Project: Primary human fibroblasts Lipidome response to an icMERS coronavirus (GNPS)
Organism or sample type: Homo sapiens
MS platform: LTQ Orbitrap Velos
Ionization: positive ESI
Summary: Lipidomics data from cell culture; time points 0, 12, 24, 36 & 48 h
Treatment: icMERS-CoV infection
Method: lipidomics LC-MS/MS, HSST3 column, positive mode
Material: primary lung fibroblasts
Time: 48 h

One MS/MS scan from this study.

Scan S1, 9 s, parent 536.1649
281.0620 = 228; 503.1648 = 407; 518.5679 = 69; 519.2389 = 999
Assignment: Likely siloxane background ion. A better scan would help confirm this. Estimated probability 0.93.
